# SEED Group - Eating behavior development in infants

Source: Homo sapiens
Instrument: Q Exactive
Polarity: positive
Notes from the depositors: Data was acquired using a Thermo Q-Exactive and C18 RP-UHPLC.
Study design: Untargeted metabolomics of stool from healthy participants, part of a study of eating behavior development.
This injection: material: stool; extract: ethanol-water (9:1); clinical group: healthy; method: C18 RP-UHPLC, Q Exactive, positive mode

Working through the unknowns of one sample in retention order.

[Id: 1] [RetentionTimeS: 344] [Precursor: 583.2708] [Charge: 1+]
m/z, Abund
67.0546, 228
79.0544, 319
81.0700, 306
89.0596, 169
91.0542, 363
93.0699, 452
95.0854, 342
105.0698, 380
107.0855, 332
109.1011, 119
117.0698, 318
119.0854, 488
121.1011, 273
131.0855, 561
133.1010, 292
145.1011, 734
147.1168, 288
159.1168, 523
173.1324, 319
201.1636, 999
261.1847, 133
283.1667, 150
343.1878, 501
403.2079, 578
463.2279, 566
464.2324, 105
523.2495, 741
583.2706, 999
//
Ion C27H44NaO12+, likely [M+Na]+ of C27H44O12; structure open. This ion alone may not settle the call. Confidence 0.80.
Fragment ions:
m/z 67.0546 C5H7+
m/z 79.0544 C6H7+
m/z 81.0700 C6H9+
m/z 89.0596 C4H9O2+
m/z 91.0542 C7H7+
m/z 93.0699 C7H9+
m/z 95.0854 C7H11+
m/z 105.0698 C8H9+
m/z 107.0855 C8H11+
m/z 109.1011 C8H13+
m/z 117.0698 C9H9+
m/z 119.0854 C9H11+
m/z 121.1011 C9H13+
m/z 131.0855 C10H11+
m/z 145.1011 C11H13+
m/z 147.1168 C11H15+
m/z 159.1168 C12H15+
m/z 173.1324 C13H17+
m/z 201.1636 C15H21+
m/z 261.1847 C17H25O2+
m/z 283.1667 C17H24NaO2+
m/z 343.1878 C19H28NaO4+
m/z 403.2079 C21H32NaO6+
m/z 523.2495 C25H40NaO10+ (loss of C2H4O2)
m/z 583.2706 precursor

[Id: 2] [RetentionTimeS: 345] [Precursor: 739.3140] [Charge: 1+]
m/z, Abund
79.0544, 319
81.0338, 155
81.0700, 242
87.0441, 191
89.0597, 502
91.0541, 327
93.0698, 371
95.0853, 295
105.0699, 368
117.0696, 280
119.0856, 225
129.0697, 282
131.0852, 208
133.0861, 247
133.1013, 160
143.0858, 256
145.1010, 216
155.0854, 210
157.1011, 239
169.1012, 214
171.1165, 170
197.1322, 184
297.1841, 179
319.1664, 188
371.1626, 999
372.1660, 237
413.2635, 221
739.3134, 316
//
Low-mass fragments fit 171.1165 C13H15+, 169.1012 C13H13+, 157.1011 C12H13+, 155.0854 C12H11+, 145.1010 C11H13+, 143.0858 C11H11+, 131.0852 C10H11+, 129.0697 C10H9+, 119.0856 C9H11+, 117.0696 C9H9+, 105.0699 C8H9+, 95.0853 C7H11+, 93.0698 C7H9+, 91.0541 C7H7+, 89.0597 C4H9O2+, 87.0441 C4H7O2+, 81.0700 C6H9+, 81.0338 C5H5O+, 79.0544 C6H7+. Often a marker: 91.0541 (benzyl or tropylium), 89.0597 (polyethylene glycol unit); isomers are possible. Tentative formulas, best first: C31H51N2O18+, score 0.22.

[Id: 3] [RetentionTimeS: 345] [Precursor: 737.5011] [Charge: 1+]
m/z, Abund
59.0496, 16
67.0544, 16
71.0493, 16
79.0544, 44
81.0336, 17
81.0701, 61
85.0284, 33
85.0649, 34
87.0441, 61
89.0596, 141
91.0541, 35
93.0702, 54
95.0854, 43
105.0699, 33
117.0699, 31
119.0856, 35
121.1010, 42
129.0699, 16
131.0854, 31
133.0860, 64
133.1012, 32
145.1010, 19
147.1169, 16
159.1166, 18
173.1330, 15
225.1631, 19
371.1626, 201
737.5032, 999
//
Ion formula probably C36H74NaO13+. This ion alone may not settle the call. Confidence 0.84.
Fragment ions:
m/z 59.0496 C3H7O+
m/z 67.0544 C5H7+
m/z 71.0493 C4H7O+
m/z 79.0544 C6H7+
m/z 81.0336 C5H5O+
m/z 81.0701 C6H9+
m/z 85.0284 C4H5O2+
m/z 85.0649 C5H9O+
m/z 87.0441 C4H7O2+
m/z 89.0596 C4H9O2+
m/z 91.0541 C7H7+
m/z 93.0702 C7H9+
m/z 95.0854 C7H11+
m/z 105.0699 C8H9+
m/z 117.0699 C9H9+
m/z 119.0856 C9H11+
m/z 121.1010 C9H13+
m/z 129.0699 C10H9+
m/z 131.0854 C10H11+
m/z 145.1010 C11H13+
m/z 147.1169 C11H15+
m/z 159.1166 C12H15+
m/z 173.1330 C13H17+
m/z 225.1631 C17H21+
m/z 737.5032 precursor

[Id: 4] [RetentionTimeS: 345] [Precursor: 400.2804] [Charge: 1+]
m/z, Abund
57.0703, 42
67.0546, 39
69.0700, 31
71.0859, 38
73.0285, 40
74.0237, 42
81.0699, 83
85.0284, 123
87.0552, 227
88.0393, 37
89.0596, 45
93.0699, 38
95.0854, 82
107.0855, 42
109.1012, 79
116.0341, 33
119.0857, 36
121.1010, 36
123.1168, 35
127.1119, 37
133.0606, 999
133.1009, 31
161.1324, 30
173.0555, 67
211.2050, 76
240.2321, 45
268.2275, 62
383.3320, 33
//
[M+H]+ of C20H37N3O5; a weak lead is CCCCCCCCCCCCCC(=O)NCC(=O)NC(CC(N)=O)C(=O)O or something close to it. Confidence 0.66.
Ranked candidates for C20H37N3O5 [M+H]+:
CCCCCCCCCCCCCC(=O)NCC(=O)NC(CC(N)=O)C(=O)O (66%)
something else (34%)
Fragment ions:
m/z 57.0703 C4H9+
m/z 74.0237 C2H4NO2+
m/z 81.0699 C6H9+
m/z 85.0284 C4H5O2+
m/z 87.0552 C3H7N2O+
m/z 95.0854 C7H11+
m/z 107.0855 C8H11+
m/z 109.1012 C8H13+
m/z 133.0606 C4H9N2O3+
m/z 173.0555 C6H9N2O4+
m/z 211.2050 C14H27O+
m/z 240.2321 C15H30NO+
m/z 268.2275 C16H30NO2+

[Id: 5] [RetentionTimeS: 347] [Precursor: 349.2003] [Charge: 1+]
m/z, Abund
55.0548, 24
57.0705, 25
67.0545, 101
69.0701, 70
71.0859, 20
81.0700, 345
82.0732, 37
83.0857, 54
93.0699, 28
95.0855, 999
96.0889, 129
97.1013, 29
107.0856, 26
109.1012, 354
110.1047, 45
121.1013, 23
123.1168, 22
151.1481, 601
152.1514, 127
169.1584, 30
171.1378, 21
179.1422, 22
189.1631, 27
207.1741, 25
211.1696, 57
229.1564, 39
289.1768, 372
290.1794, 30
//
Low-mass fragments fit 151.1481 C11H19+, 109.1012 C8H13+, 95.0855 C7H11+, 83.0857 C6H11+, 81.0700 C6H9+, 69.0701 C5H9+, 67.0545 C5H7+.

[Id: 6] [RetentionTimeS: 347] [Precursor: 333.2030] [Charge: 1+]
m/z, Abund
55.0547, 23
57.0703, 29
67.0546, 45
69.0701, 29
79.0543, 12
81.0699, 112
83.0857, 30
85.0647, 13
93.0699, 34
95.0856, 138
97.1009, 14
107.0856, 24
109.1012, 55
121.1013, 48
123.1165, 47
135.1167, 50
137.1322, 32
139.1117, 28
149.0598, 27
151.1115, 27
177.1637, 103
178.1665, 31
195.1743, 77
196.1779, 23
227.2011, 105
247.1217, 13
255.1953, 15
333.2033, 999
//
Low-mass fragments fit 139.1117 C9H15O+, 137.1322 C10H17+, 135.1167 C10H15+, 123.1165 C9H15+, 121.1013 C9H13+, 109.1012 C8H13+, 107.0856 C8H11+, 97.1009 C7H13+, 95.0856 C7H11+, 93.0699 C7H9+, 85.0647 C5H9O+, 83.0857 C6H11+, 81.0699 C6H9+, 79.0543 C6H7+, 69.0701 C5H9+, 67.0546 C5H7+, 57.0703 C4H9+, 55.0547 C4H7+. Tentative formulas, best first: C18H30NaO4+, score 0.26.

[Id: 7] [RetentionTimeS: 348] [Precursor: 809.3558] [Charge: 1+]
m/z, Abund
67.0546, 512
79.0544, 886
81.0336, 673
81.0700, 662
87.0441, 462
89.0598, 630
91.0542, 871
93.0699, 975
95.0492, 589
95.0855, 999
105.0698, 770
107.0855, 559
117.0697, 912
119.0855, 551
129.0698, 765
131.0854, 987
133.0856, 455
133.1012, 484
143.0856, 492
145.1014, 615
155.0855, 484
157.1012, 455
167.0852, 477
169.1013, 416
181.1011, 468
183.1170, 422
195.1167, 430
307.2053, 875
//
Low-mass fragments fit 169.1013 C13H13+, 157.1012 C12H13+, 155.0855 C12H11+, 145.1014 C11H13+, 143.0856 C11H11+, 131.0854 C10H11+, 129.0698 C10H9+, 119.0855 C9H11+, 117.0697 C9H9+, 107.0855 C8H11+, 105.0698 C8H9+, 95.0855 C7H11+, 95.0492 C6H7O+, 93.0699 C7H9+, 91.0542 C7H7+, 89.0598 C4H9O2+, 87.0441 C4H7O2+, 81.0700 C6H9+, 81.0336 C5H5O+, 79.0544 C6H7+, 67.0546 C5H7+. Often a marker: 91.0542 (benzyl or tropylium), 89.0598 (polyethylene glycol unit); isomers are possible.

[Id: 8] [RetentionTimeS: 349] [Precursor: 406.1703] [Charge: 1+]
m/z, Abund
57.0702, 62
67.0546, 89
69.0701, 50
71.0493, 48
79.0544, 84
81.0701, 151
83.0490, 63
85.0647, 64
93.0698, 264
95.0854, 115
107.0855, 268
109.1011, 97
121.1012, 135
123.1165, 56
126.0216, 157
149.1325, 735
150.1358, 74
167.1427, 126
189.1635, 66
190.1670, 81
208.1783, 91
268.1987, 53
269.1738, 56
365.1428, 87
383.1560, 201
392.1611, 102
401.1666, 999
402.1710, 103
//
Low-mass fragments fit 149.1325 C11H17+, 123.1165 C9H15+, 121.1012 C9H13+, 109.1011 C8H13+, 107.0855 C8H11+, 95.0854 C7H11+, 93.0698 C7H9+, 85.0647 C5H9O+, 83.0490 C5H7O+, 81.0701 C6H9+, 79.0544 C6H7+, 69.0701 C5H9+, 67.0546 C5H7+, 57.0702 C4H9+.
